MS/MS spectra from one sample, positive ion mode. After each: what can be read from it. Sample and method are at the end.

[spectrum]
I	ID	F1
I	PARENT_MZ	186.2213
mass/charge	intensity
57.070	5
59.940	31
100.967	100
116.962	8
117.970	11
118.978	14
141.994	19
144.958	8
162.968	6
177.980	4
Tentative composition C12H28N+. The call may need more than this one scan. Much of the strong signal is not assigned to this ion. The spectrum may be mixed. Retention time: 9.7 min. Collision energy 50.

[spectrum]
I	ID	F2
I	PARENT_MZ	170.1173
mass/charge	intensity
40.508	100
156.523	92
The ion is C9H16NO2+. A better scan would help confirm this. Much of the strong signal is not assigned to this ion. Retention time: 9.9 min. Collision energy 50.

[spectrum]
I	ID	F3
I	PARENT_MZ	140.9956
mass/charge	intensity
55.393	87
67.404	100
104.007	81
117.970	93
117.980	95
Reads as inorganic or metal-containing ion. A better scan would help confirm this. The spectrum may be mixed. Retention time: 10.0 min. Collision energy 50.

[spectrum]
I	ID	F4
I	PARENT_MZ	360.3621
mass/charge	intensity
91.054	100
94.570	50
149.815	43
Tentative composition C25H46N+. A better scan would help confirm this. Retention time: 10.1 min. Collision energy 50.
Peak formulas, by exact mass: m/z 91.054 C7H7+

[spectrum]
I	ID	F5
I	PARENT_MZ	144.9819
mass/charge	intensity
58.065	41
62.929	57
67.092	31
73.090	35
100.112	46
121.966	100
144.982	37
Reads as inorganic or metal-containing ion. A better scan would help confirm this. The spectrum may be mixed. Retention time: 10.3 min. Collision energy 50.

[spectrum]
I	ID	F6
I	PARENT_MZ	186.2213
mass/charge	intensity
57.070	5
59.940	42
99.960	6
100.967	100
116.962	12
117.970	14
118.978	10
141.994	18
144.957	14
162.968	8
Tentative composition C12H28N+. The call may need more than this one scan. Much of the strong signal is not assigned to this ion. The spectrum may be mixed. Retention time: 11.4 min. Collision energy 50.

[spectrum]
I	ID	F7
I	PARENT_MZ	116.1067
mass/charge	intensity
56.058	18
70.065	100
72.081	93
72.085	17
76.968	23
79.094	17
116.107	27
The ion is C6H14NO+. A better scan would help confirm this. Retention time: 11.7 min. Collision energy 50.
Peak formulas, by exact mass: m/z 70.065 C4H8N+ (loss of C2H6O); m/z 72.081 C4H10N+ (loss of C2H4O); m/z 116.107 precursor

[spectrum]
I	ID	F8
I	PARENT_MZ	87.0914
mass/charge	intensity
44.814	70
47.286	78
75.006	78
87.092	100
Tentative composition C4H11N2+. Possibly formed in the source. Much of the strong signal is not assigned to this ion. Retention time: 11.8 min. Collision energy 50.

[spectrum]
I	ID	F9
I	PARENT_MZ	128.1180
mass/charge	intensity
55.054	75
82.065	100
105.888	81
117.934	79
Ion C6H14N3+, likely [M+H]+ of C6H13N3; structure open. Retention time: 11.8 min. Collision energy 50.
Peak formulas, by exact mass: m/z 55.054 C4H7+ (loss of C2H7N3); m/z 82.065 C5H8N+ (loss of CH6N2)

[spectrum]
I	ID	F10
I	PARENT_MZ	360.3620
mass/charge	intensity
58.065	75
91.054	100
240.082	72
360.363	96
Tentatively Cetalkonium, CCCCCCCCCCCCCCCC[N+](C)(C)Cc1ccccc1 or a related isomer (C25H46N, [M]+). Likely class: Benzene and substituted derivatives. Retention time: 12.1 min. Collision energy 50.
Structure candidates for C25H46N [M]+, most likely first: Cetalkonium, CCCCCCCCCCCCCCCC[N+](C)(C)Cc1ccccc1 (49%); none of these (51%)
Peak formulas, by exact mass: m/z 58.065 C3H8N+; m/z 91.054 C7H7+; m/z 360.363 precursor

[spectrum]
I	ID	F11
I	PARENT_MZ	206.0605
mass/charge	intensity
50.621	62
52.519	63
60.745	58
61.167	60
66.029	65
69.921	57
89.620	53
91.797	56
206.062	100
Tentative composition C9H13NNaOS+. Another ion of the same compound would help confirm this. Much of the strong signal is not assigned to this ion. Retention time: 12.1 min. Collision energy 50.

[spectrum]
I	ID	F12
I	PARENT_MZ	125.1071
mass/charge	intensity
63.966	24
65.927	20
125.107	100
Tentative composition C7H13N2+. Another ion of the same compound would help confirm this. Retention time: 12.2 min. Collision energy 50.

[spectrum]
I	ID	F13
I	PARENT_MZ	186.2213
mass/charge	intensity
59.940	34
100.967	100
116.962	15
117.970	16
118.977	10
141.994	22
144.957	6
Tentative composition C12H28N+. The call may need more than this one scan. Much of the strong signal is not assigned to this ion. The spectrum may be mixed. Retention time: 12.6 min. Collision energy 50.

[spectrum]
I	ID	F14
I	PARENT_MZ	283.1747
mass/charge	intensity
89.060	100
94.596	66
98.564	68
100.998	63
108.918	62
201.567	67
Tentative composition C12H27O7+. Much of the strong signal is not assigned to this ion. Retention time: 12.7 min. Collision energy 50.

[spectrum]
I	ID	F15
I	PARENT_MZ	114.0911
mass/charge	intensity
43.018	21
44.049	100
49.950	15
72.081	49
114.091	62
Tentative composition C6H12NO+. The spectrum may be mixed. Retention time: 12.8 min. Collision energy 50.
Peak formulas, by exact mass: m/z 43.018 C2H3O+ (loss of C4H9N); m/z 44.049 C2H6N+ (loss of C4H6O); m/z 72.081 C4H10N+ (loss of C2H2O); m/z 114.091 precursor

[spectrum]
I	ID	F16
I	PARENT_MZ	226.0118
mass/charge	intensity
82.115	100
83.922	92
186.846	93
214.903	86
Reads as inorganic or metal-containing ion. Retention time: 12.9 min. Collision energy 50.

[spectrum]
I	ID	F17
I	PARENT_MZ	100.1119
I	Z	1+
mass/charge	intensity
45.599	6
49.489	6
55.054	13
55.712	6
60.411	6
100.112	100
The ion is C6H14N+. A better scan would help confirm this. Retention time: 13.0 min. Collision energy 50.

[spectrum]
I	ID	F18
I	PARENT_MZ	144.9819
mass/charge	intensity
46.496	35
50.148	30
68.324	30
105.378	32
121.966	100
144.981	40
Reads as inorganic or metal-containing ion. A better scan would help confirm this. The spectrum may be mixed. Retention time: 13.7 min. Collision energy 50.

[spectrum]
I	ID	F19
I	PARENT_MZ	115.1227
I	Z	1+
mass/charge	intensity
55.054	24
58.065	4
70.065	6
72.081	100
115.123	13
Ion C6H15N2+, likely [M+H]+ of C6H14N2; structure open. Retention time: 13.8 min. Collision energy 50.
Structure candidates for C6H14N2 [M+H]+, most likely first: 2,4,5-trimethylimidazolidine, CC1NC(C)C(C)N1 (5%); 2-methyl-1,3-diazepane, CC1NCCCCN1 (4%); N'-ethenylbutane-1,4-diamine, C=CNCCCCN (4%); 2-(aziridin-1-yl)-2-methylpropan-1-amine, CC(C)(CN)N1CC1 (3%); none of these (84%)
Peak formulas, by exact mass: m/z 55.054 C4H7+ (loss of C2H8N2); m/z 58.065 C3H8N+ (loss of C3H7N); m/z 70.065 C4H8N+ (loss of C2H7N); m/z 72.081 C4H10N+ (loss of C2H5N); m/z 115.123 precursor

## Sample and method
MS platform: Thermo Orbitrap Exploris 240
Run type: blank
Dataset: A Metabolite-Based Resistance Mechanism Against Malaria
